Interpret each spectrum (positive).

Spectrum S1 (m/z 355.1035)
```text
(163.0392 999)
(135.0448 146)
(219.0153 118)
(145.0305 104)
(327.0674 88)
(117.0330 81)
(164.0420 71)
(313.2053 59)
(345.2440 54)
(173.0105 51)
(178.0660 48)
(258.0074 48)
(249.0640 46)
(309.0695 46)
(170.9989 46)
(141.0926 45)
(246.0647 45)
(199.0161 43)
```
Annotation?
Ion C16H19O9+, likely [M+H]+ of C16H18O9; structure open. tR 122 s.
Annotated peaks: 163.0392 C9H7O3+ | 135.0448 C8H7O2+ | 117.0330 C8H5O+

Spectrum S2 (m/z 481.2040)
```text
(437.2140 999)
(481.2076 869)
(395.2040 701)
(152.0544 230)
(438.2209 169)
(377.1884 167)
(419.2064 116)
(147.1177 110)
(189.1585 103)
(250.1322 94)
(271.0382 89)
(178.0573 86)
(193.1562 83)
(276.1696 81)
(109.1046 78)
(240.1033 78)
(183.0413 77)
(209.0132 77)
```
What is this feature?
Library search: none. Formula: undetermined. Mass differences fit CO2 to 437.2140, C3H2O3 to 395.2040. tR 218 s.

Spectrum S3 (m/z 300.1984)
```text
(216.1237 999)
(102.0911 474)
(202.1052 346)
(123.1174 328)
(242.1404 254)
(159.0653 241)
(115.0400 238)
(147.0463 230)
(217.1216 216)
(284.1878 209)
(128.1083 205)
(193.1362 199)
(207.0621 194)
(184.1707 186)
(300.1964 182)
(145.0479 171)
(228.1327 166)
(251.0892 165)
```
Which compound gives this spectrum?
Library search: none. Formula: undetermined. Fragments with one fitting formula: 123.1174 C9H15+. tR 180 s.

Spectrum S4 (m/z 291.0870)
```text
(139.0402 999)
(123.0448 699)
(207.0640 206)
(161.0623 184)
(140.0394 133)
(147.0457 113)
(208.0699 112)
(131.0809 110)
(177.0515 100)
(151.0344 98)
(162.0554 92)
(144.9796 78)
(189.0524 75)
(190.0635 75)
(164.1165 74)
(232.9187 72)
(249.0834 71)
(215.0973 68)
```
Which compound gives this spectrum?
Composition C15H15O6+; not identified further. tR 125 s.

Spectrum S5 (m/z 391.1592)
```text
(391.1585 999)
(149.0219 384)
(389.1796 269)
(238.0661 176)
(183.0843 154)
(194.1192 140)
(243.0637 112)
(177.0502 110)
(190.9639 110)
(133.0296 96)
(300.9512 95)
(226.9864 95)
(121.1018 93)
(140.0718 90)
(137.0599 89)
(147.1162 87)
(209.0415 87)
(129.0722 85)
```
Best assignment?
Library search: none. Formula: undetermined. Fragments with one fitting formula: 147.1162 C11H15+, 121.1018 C9H13+. tR 72 s.

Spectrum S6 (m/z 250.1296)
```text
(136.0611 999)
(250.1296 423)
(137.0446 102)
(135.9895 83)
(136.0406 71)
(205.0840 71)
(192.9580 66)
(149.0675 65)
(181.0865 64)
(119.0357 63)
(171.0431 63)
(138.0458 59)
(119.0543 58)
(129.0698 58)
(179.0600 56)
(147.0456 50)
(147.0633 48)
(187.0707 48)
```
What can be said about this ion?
Ion C11H16N5O2+, likely [M+H]+ of C11H15N5O2; structure open. tR 63 s.
Annotated peaks: 250.1296 C11H16N5O2+ precursor | 137.0446 C5H5N4O+ | 136.0611 C5H6N5+ | 119.0357 C5H3N4+

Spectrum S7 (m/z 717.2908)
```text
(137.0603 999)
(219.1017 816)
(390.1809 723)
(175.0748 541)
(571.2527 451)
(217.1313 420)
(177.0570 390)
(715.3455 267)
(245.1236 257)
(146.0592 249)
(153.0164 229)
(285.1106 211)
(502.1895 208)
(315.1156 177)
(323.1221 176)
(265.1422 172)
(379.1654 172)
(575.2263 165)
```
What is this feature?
Ion formula probably C40H45O12+. tR 239 s.
Annotated peaks: 575.2263 C33H35O9+ | 571.2527 C31H39O10+ | 390.1809 C25H26O4+• | 315.1156 C25H15+ | 285.1106 C17H17O4+ | 265.1422 C15H21O4+ | 219.1017 C13H15O3+ | 175.0748 C11H11O2+ | 137.0603 C8H9O2+

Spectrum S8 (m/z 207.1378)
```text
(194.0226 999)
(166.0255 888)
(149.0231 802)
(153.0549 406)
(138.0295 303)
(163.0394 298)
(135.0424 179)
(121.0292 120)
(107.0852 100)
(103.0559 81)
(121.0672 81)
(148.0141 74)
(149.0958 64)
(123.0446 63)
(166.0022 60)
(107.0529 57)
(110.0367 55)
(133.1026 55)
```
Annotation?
Ion formula probably C13H19O2+. This scan alone may not settle the call. Much of the strong signal is not assigned to this ion. tR 159 s.

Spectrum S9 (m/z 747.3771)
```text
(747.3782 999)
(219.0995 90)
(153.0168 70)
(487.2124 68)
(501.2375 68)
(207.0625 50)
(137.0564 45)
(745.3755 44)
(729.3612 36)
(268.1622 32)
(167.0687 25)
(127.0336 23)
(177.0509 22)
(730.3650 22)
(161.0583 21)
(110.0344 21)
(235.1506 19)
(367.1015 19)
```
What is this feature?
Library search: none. Formula: undetermined. Fragments with one fitting formula: 110.0344 C4H4N3O+. tR 242 s.

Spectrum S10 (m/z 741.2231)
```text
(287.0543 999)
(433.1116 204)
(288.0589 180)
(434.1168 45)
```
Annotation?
Tentatively CC1OC(Oc2c(-c3ccc(O)cc3)oc3cc(OC4OC(CO)C(O)C(O)C4OC4OC(C)C(O)C(O)C4O)cc(O)c3c2=O)C(O)C(O)C1O or a related isomer (C33H40O19, [M+H]+). tR 181 s.
Candidates for C33H40O19 [M+H]+, with the chance of each: CC1OC(Oc2cc(O)c3c(=O)c(OC4OC(C)C(O)C(O)C4OC4OC(CO)C(O)C(O)C4O)c(-c4ccc(O)cc4)oc3c2)C(O)C(O)C1O 13% | CC1OC(Oc2cc(O)c3c(=O)c(OC4OC(C)C(OC5OC(CO)C(O)C(O)C5O)C(O)C4O)c(-c4ccc(O)cc4)oc3c2)C(O)C(O)C1O 13% | Kaempferol-3-Glucoside-2''-Rhamnoside-7-Rhamnoside, CC1OC(Oc2cc(O)c3c(=O)c(OC4OC(CO)C(O)C(O)C4OC4OC(C)C(O)C(O)C4O)c(-c4ccc(O)cc4)oc3c2)C(O)C(O)C1O 8% | CC1OC(Oc2c(-c3ccc(O)cc3)oc3cc(OC4OC(CO)C(O)C(O)C4OC4OC(C)C(O)C(O)C4O)cc(O)c3c2=O)C(O)C(O)C1O 8% | other 58%
Annotated peaks: 433.1116 C21H21O10+ | 287.0543 C15H11O6+

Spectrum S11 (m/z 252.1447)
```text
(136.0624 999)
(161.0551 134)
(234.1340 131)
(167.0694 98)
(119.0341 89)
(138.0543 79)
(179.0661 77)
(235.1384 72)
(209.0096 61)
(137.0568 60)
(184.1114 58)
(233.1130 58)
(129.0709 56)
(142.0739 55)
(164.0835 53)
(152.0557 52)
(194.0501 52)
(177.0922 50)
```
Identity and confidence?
Ion C11H18N5O2+, likely [M+H]+ of C11H17N5O2; structure open. This scan alone may not settle the call. tR 92 s.
Annotated peaks: 234.1340 C11H16N5O+ | 152.0557 C5H6N5O+ | 138.0543 C7H8NO2+ | 136.0624 C5H6N5+ | 119.0341 C5H3N4+

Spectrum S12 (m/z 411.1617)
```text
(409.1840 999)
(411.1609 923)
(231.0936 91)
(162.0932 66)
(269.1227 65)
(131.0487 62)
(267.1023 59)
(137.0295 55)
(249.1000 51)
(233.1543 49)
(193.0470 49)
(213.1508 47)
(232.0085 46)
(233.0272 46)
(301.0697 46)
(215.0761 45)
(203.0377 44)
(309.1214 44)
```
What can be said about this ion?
Ion formula probably C18H28NaO9+. Another ion of the same compound would help confirm this. tR 148 s.

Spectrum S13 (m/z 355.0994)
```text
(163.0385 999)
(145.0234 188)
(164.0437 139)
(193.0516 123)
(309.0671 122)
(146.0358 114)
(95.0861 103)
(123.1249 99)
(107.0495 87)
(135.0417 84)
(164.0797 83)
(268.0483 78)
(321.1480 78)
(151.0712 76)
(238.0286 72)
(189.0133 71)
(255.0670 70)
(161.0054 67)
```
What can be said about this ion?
Ion C16H19O9+, likely [M+H]+ of C16H18O9; structure open. This scan alone may not settle the call. tR 121 s.
Candidates for C16H18O9 [M+H]+, with the chance of each: Chlorogenic Acid, O=C(C=Cc1ccc(O)c(O)c1)OC1CC(O)(C(=O)O)CC(O)C1O 17% | 3-O-caffeoyl-2-(2-propyl)-2-hydroxybutanedioic acid, CC(C)C(O)(C(=O)O)C(OC(=O)C=Cc1ccc(O)c(O)c1)C(=O)O 3% | O=COC1(O)CC(O)C(O)C(OC(=O)C=Cc2ccc(O)c(O)c2)C1 3% | Cryptochlorogenic acid, O=C(C=Cc1ccc(O)c(O)c1)OC1C(O)CC(O)(C(=O)O)CC1O 3% | other 74%
Annotated peaks: 163.0385 C9H7O3+ | 146.0358 C9H6O2+• | 107.0495 C7H7O+ | 95.0861 C7H11+

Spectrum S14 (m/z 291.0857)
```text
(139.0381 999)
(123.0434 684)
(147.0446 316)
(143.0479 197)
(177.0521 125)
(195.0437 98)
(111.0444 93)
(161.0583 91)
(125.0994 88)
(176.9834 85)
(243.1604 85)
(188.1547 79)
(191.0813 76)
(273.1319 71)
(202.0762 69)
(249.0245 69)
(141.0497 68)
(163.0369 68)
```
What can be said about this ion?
Ion C15H15O6+, likely [M+H]+ of C15H14O6; structure open. tR 148 s.
Candidates for C15H14O6 [M+H]+, with the chance of each: 3`,4,4`,5,7-Pentahydroxyflavan, Oc1cc(O)c2c(c1)OC(c1ccc(O)c(O)c1)CC2O 21% | epicatechin, Oc1cc(O)c2c(c1)OC(c1ccc(O)c(O)c1)C(O)C2 17% | other 62%
Annotated peaks: 195.0437 C13H7O2+ | 147.0446 C9H7O2+ | 143.0479 C10H7O+ | 139.0381 C7H7O3+ | 123.0434 C7H7O2+ | 111.0444 C6H7O2+

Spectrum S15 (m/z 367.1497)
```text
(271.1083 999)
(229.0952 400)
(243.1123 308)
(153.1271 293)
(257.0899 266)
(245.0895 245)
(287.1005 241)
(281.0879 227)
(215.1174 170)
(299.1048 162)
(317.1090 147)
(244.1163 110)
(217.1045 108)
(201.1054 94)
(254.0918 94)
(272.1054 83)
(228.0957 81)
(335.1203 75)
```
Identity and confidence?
Ion C17H23N2O7+, likely [M+H]+ of C17H22N2O7; structure open. tR 151 s.
Annotated peaks: 287.1005 C15H15N2O4+ | 281.0879 C13H15NO6+• | 271.1083 C15H15N2O3+ | 257.0899 C11H15NO6+• | 245.0895 C10H15NO6+• | 243.1123 C14H15N2O2+ | 229.0952 C10H15NO5+• | 215.1174 C13H15N2O+ | 153.1271 C10H17O+

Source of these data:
Organism: Acer (maple)
Instrument: maXis
Method: maXis Q-TOF, C18, positive ESI
Material: maple leaves
Extract: DCM:MeOH 2:1
Data set: 3DAtta texana fungus garden
Accession: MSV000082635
